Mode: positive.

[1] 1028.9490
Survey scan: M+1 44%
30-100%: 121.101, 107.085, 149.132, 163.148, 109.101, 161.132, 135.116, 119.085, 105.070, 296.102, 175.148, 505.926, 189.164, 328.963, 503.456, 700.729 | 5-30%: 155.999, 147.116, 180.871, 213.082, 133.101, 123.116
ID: Low-mass fragments fit 163.148 C12H19+, 161.132 C12H17+, 149.132 C11H17+, 147.116 C11H15+, 135.116 C10H15+, 123.116 C9H15+, 121.101 C9H13+, 119.085 C9H11+, 109.101 C8H13+, 107.085 C8H11+, 105.070 C8H9+. Observed at 13.8 min. Collision energy 35.

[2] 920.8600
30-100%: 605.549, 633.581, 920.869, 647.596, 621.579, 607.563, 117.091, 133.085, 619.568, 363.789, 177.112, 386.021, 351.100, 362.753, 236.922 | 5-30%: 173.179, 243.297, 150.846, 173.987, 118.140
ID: Low-mass fragments fit 117.091 C6H13O2+. The spectrum may be mixed. Observed at 13.8 min. Collision energy 35.

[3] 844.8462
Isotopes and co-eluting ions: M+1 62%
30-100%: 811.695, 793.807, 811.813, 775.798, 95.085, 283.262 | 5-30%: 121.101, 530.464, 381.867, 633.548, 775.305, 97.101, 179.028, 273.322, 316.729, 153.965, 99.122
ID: Tentative composition C56H110NO3+. This scan alone may not settle the call. Much of the strong signal is not assigned to this ion. Observed at 13.8 min. Collision energy 35.

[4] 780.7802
30-100%: 523.508 [C34H67O3+], 535.508 | 5-30%: 313.273 [C19H37O3+], 706.932, 85.101 [C6H13+], 512.592, 498.173, 521.487, 171.209 [C12H27+], 147.893, 186.042, 128.104 | 0-5%: 120.051, 98.009, 104.941
ID: Tentative composition C50H102NO4+. Observed at 13.8 min. Collision energy 35.

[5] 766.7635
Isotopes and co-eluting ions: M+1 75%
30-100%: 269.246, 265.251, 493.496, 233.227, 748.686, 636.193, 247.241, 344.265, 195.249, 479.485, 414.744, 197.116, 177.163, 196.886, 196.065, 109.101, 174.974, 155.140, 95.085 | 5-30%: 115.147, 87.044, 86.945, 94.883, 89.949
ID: Tentative composition C49H100NO4+. Observed at 13.8 min. Collision energy 35.

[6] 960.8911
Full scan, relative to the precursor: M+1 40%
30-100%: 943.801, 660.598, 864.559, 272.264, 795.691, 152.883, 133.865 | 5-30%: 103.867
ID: The ion is C61H118NO6+. This scan alone may not settle the call. Much of the strong signal is not assigned to this ion. Observed at 13.8 min. Collision energy 35.

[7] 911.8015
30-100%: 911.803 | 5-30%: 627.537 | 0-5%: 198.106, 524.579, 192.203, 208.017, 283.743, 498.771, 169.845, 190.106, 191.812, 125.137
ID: Tentative composition C59H107O6+. This scan alone may not settle the call. Observed at 13.8 min. Collision energy 35.

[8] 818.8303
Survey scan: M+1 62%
30-100%: 765.784 [C54H101O+ loss of 2 H2O + NH3], 95.085 [C7H11+], 737.789 [C53H101+ loss of CH7NO3] | 5-30%: 97.101 [C7H13+], 747.776, 111.116 [C8H15+], 783.795 [C54H103O2+ loss of H2O + NH3], 123.117 [C9H15+], 109.101 [C8H13+], 133.086, 137.132 [C10H17+], 365.789, 149.132 [C11H17+], 135.117 [C10H15+], 89.060, 351.138, 121.101 [C9H13+], 320.358, 137.065, 125.132 [C9H17+], 112.972, 113.126, 95.088
ID: Ion C54H108NO3+, likely [M+NH4]+ of C54H104O3; structure open. Estimated probability 0.84. Observed at 13.8 min. Collision energy 35.

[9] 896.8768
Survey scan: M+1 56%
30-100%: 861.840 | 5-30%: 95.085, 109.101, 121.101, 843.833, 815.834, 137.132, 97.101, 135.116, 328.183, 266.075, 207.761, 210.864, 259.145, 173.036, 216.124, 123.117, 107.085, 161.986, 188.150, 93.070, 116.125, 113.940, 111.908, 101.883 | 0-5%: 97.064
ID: Precursor loses H2O + NH3 to 861.840. Low-mass fragments fit 137.132 C10H17+, 135.116 C10H15+, 123.117 C9H15+, 121.101 C9H13+, 109.101 C8H13+, 107.085 C8H11+, 97.101 C7H13+, 95.085 C7H11+, 93.070 C7H9+. Observed at 13.8 min. Collision energy 35.

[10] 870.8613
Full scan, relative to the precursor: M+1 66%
30-100%: 835.825 [C58H107O2+ loss of H2O + NH3], 95.085 [C7H11+], 817.814 [C58H105O+ loss of 2 H2O + NH3] | 5-30%: 109.101 [C8H13+], 121.101 [C9H13+], 97.101 [C7H13+], 789.820 [C57H105+ loss of CH7NO3], 135.116 [C10H15+], 111.116 [C8H15+], 799.803 [C58H103+ loss of H9NO3], 123.116 [C9H15+], 149.132 [C11H17+], 93.070 [C7H9+], 107.085 [C8H11+], 137.132 [C10H17+], 147.117 [C11H15+] | 0-5%: 163.148 [C12H19+], 165.164 [C12H21+], 105.069 [C8H9+], 207.115, 294.179, 337.820, 345.354, 332.683, 91.054 [C7H7+], 109.104, 151.148 [C11H19+], 119.085 [C9H11+], 213.898, 133.100, 120.155, 157.923
ID: Ion C58H112NO3+, likely [M+NH4]+ of C58H108O3; structure open. Estimated probability 0.84. Observed at 13.8 min. Collision energy 35.

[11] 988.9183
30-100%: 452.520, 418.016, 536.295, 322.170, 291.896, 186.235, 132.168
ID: Tentative composition C63H120NO6+. What was isolated is the M+2 isotope of that ion. Observed at 13.8 min. Collision energy 35.

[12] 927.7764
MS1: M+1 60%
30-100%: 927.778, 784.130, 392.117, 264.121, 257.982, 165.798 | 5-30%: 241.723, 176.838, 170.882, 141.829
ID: The ion is C57H108KO6+. This ion alone may not settle the call. Much of the strong signal is not assigned to this ion. Observed at 13.8 min. Collision energy 35.

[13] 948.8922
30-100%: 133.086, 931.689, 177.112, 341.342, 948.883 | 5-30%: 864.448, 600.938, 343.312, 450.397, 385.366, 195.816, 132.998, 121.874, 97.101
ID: Tentative composition C60H118NO6+. This scan alone may not settle the call. The spectrum may be mixed. Observed at 13.8 min. Collision energy 35.

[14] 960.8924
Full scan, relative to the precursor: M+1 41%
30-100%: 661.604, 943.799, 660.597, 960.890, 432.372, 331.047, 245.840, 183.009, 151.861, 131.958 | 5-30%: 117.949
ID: Tentative composition C61H118NO6+. Observed at 13.8 min. Collision energy 35.

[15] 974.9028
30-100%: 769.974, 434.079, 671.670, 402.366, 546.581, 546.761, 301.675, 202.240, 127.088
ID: Tentative composition C62H118NO6+. What was isolated is the M+2 isotope of that ion. Observed at 13.8 min. Collision energy 35.

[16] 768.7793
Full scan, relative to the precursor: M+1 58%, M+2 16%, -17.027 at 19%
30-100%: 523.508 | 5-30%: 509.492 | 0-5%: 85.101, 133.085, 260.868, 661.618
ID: Tentative composition C49H102NO4+. Much of the strong signal is not assigned to this ion. Observed at 13.9 min. Collision energy 35.

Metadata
Organism or sample type: Homo sapiens
Acquired on: Obitrap ID-X Tribrid
Decomposition stage: Skeletonised
Material: tibial bone
Method: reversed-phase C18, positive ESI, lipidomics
Time: 219 days post-mortem
Clinical group: deceased body donor
Data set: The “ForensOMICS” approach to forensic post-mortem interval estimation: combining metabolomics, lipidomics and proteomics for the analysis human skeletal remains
